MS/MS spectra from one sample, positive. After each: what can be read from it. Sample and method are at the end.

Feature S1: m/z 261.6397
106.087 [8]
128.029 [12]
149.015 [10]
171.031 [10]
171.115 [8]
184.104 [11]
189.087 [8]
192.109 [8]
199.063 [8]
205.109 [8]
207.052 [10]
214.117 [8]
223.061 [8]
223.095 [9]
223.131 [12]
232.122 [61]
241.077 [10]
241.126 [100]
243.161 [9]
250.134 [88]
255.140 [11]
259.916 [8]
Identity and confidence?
Unassigned. It comes off at 5.2 min.

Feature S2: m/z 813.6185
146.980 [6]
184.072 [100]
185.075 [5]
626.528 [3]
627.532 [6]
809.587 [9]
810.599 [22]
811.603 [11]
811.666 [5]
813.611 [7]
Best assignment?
Likely the lipid PC 38:3 (C46H86NO8P, [M+H]+). What was isolated is the M+1 isotope of that ion. (p = 0.75). It comes off at 11.6 min.

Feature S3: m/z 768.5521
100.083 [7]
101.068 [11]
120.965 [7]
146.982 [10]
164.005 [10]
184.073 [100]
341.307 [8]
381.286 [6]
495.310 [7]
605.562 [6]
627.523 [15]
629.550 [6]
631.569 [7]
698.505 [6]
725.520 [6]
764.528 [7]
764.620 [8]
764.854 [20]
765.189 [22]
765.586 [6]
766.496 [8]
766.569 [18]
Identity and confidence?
C43H79NO8P+; most likely C43H78NO8P as [M+H]+. No structure assigned. (p = 0.93). It comes off at 11.8 min.
Peak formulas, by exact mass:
- m/z 184.073 C5H15NO4P+
- m/z 495.310 C24H48O8P+
- m/z 629.550 C41H73O4+ (loss of C2H6NO4P)
- m/z 631.569 C41H75O4+ (loss of C2H4NO4P)

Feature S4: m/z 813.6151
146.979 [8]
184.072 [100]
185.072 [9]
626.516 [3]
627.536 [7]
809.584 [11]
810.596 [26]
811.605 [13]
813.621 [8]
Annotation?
Tentative composition C46H87NO8P+. What was isolated is the M+1 isotope of that ion. It comes off at 12.0 min.

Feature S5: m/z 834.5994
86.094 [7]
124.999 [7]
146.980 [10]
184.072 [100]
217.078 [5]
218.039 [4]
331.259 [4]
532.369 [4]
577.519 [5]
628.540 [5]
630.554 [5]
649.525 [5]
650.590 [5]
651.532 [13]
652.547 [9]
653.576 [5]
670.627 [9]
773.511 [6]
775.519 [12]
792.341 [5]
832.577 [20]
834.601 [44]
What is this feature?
Composition C46H86NNaO8P+; not identified further. This ion alone may not settle the call. It comes off at 12.1 min.

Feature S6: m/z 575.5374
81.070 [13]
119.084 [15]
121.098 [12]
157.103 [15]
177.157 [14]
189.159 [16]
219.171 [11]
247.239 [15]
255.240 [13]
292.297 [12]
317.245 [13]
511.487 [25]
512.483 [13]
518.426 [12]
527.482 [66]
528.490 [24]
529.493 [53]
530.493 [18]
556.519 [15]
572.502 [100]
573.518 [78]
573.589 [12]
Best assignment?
Small ions: 81.070 C6H9+. It comes off at 13.3 min.

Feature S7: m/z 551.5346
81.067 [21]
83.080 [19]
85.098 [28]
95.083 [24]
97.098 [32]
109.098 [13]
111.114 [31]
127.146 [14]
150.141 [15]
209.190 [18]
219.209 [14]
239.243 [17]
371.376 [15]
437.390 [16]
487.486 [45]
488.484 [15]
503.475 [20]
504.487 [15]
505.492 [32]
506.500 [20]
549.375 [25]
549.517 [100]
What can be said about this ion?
Mass differences fit C2H6O to 505.492. It comes off at 13.8 min.

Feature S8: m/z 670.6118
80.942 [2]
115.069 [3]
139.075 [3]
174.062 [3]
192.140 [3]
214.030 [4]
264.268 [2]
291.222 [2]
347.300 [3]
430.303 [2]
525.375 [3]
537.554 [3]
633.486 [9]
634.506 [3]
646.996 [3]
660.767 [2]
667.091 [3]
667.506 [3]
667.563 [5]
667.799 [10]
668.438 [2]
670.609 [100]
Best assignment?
Composition C42H81NNaO3+; not identified further. This ion alone may not settle the call. It comes off at 14.4 min.

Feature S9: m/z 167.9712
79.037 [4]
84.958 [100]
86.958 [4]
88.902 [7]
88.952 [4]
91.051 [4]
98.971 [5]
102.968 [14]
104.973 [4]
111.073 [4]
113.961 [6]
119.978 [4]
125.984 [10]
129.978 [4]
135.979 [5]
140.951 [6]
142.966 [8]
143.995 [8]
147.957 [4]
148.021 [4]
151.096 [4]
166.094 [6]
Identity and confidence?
Likely inorganic or metal-containing ion. (p = 0.65). It comes off at 15.0 min.

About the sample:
Sample origin: Mus musculus
Mass spectrometer: maXis
Treatment: high-fat diet
Time: 11 months
Health: NASH, HCC, no IgA
Strain: C57Bl/6
Antibiotics: none
Genotype: Iga knockout
Extract: ethanol-water (9:1)
Material: feces
Method: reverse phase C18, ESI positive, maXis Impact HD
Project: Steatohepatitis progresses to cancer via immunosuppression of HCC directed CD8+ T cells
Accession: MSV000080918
